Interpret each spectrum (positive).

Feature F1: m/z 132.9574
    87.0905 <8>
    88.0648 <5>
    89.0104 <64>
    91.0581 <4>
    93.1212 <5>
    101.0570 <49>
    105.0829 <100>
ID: Reads as inorganic or metal-containing ion. This scan alone may not settle the call. RT = 10.7 min

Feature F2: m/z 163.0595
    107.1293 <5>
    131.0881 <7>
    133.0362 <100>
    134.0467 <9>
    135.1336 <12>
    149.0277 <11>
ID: Best ion formula, uncertain: C6H11O5+. This scan alone may not settle the call. Much of the strong signal is not assigned to this ion. RT = 10.7 min

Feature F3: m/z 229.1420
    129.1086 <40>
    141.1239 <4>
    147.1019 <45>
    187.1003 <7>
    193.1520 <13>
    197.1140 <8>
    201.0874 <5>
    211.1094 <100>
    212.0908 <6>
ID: Best ion formula, uncertain: C12H21O4+. This scan alone may not settle the call. Much of the strong signal is not assigned to this ion. RT = 10.6 min

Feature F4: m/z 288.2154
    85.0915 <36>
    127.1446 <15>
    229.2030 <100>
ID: Best ion formula, uncertain: C15H30NO4+. This scan alone may not settle the call. RT = 10.5 min

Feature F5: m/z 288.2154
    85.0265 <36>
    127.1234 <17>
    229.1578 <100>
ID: Best ion formula, uncertain: C15H30NO4+. This scan alone may not settle the call. Much of the strong signal is not assigned to this ion. RT = 10.6 min

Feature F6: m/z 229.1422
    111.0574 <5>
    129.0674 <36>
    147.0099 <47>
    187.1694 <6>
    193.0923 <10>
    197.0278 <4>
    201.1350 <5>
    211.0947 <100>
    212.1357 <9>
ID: Best ion formula, uncertain: C12H21O4+. This scan alone may not settle the call. Much of the strong signal is not assigned to this ion. RT = 10.6 min

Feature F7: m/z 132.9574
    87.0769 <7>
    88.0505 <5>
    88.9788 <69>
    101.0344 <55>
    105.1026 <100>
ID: Reads as inorganic or metal-containing ion. This scan alone may not settle the call. RT = 10.6 min

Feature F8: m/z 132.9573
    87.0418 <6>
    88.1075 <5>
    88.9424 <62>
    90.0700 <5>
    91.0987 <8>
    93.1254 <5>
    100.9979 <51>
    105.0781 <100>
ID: Reads as inorganic or metal-containing ion. This scan alone may not settle the call. RT = 10.6 min

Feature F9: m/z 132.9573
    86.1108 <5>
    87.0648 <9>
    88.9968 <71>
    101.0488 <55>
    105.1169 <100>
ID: Reads as inorganic or metal-containing ion. This scan alone may not settle the call. RT = 10.7 min

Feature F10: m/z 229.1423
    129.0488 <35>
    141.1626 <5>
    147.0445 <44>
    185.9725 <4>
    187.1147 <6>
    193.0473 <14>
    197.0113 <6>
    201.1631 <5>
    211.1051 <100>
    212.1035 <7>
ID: Best ion formula, uncertain: C12H21O4+. This scan alone may not settle the call. Much of the strong signal is not assigned to this ion. RT = 10.6 min

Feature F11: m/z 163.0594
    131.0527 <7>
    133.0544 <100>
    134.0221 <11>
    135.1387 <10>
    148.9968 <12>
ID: Best ion formula, uncertain: C6H11O5+. This scan alone may not settle the call. Much of the strong signal is not assigned to this ion. RT = 10.7 min

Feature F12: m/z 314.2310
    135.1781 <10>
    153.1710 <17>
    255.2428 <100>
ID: Best ion formula, uncertain: C17H32NO4+. This scan alone may not settle the call. Much of the strong signal is not assigned to this ion. RT = 10.7 min

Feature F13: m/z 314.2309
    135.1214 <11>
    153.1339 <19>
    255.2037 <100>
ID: Best ion formula, uncertain: C17H32NO4+. This scan alone may not settle the call. Much of the strong signal is not assigned to this ion. RT = 10.7 min

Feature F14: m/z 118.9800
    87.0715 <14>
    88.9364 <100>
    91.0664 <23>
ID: Reads as inorganic or metal-containing ion. This scan alone may not settle the call. RT = 10.6 min

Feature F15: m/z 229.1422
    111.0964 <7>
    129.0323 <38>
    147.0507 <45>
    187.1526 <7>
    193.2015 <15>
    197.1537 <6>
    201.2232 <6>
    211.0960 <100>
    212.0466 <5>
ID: Best ion formula, uncertain: C12H21O4+. This scan alone may not settle the call. Much of the strong signal is not assigned to this ion. RT = 10.6 min

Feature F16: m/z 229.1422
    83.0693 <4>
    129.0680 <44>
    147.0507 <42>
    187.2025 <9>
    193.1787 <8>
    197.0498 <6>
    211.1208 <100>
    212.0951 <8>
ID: Best ion formula, uncertain: C12H21O4+. This scan alone may not settle the call. Much of the strong signal is not assigned to this ion. RT = 10.5 min

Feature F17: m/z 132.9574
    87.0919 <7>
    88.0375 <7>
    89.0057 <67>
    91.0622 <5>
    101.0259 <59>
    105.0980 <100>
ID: Reads as inorganic or metal-containing ion. This scan alone may not settle the call. RT = 10.7 min

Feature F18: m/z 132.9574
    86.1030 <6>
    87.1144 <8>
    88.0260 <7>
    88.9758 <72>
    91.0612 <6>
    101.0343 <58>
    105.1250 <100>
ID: Reads as inorganic or metal-containing ion. This scan alone may not settle the call. RT = 10.6 min

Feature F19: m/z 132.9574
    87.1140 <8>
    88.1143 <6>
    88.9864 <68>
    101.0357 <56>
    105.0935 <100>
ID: Reads as inorganic or metal-containing ion. This scan alone may not settle the call. RT = 10.6 min

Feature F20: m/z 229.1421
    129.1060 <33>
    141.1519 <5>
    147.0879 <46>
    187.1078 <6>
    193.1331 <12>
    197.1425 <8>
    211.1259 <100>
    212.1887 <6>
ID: Best ion formula, uncertain: C12H21O4+. This scan alone may not settle the call. Much of the strong signal is not assigned to this ion. RT = 10.6 min

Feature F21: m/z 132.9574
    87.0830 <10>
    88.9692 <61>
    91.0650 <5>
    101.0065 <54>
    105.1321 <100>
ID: Reads as inorganic or metal-containing ion. This scan alone may not settle the call. RT = 10.6 min

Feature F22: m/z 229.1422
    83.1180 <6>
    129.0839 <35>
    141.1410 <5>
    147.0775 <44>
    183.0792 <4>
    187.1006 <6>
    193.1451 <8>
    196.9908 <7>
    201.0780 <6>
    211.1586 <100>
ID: Best ion formula, uncertain: C12H21O4+. This scan alone may not settle the call. Much of the strong signal is not assigned to this ion. RT = 10.7 min

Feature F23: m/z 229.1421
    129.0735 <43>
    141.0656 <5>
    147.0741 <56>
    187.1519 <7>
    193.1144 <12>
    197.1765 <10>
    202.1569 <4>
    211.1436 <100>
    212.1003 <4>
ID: Best ion formula, uncertain: C12H21O4+. This scan alone may not settle the call. Much of the strong signal is not assigned to this ion. RT = 10.6 min

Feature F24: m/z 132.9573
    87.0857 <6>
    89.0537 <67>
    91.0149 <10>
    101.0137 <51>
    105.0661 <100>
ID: Reads as inorganic or metal-containing ion. This scan alone may not settle the call. RT = 10.6 min

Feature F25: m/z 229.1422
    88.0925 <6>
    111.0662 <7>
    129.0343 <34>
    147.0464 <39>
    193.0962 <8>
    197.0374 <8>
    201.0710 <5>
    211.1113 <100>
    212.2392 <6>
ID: Best ion formula, uncertain: C12H21O4+. This scan alone may not settle the call. Much of the strong signal is not assigned to this ion. RT = 10.7 min

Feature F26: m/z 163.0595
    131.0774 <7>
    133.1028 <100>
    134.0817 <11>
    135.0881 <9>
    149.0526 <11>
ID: Best ion formula, uncertain: C6H11O5+. This scan alone may not settle the call. Much of the strong signal is not assigned to this ion. RT = 10.6 min

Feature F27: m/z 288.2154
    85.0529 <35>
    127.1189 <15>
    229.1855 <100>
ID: Best ion formula, uncertain: C15H30NO4+. This scan alone may not settle the call. Much of the strong signal is not assigned to this ion. RT = 10.6 min

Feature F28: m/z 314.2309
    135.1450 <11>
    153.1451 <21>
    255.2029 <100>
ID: Best ion formula, uncertain: C17H32NO4+. This scan alone may not settle the call. Much of the strong signal is not assigned to this ion. RT = 10.7 min

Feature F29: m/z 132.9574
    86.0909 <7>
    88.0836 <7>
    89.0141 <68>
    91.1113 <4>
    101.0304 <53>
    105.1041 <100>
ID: Reads as inorganic or metal-containing ion. This scan alone may not settle the call. RT = 10.7 min

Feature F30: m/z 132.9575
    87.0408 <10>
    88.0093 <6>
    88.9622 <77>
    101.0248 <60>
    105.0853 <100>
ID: Reads as inorganic or metal-containing ion. This scan alone may not settle the call. RT = 10.5 min

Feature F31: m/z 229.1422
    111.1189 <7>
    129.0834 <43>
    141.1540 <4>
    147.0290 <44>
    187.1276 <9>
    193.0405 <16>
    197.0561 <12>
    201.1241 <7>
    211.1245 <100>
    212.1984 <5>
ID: Best ion formula, uncertain: C12H21O4+. This scan alone may not settle the call. Much of the strong signal is not assigned to this ion. RT = 10.7 min

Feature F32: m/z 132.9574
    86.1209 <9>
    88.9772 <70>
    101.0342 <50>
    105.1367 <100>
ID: Reads as inorganic or metal-containing ion. This scan alone may not settle the call. RT = 10.6 min

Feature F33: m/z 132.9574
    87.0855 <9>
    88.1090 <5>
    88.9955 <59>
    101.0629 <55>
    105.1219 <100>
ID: Reads as inorganic or metal-containing ion. This scan alone may not settle the call. RT = 10.7 min

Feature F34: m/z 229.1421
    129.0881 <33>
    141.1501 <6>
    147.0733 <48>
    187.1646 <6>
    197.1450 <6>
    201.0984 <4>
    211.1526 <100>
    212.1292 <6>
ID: Best ion formula, uncertain: C12H21O4+. This scan alone may not settle the call. Much of the strong signal is not assigned to this ion. RT = 10.6 min

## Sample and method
Mass spectrometer: LTQ Orbitrap Velos (Thermo Scientific)
Preparation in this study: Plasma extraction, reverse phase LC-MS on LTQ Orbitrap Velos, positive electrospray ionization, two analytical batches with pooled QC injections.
Run type: pooled QC
Data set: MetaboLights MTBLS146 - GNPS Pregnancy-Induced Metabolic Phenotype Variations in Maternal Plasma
Tags: Homo sapiens
Repository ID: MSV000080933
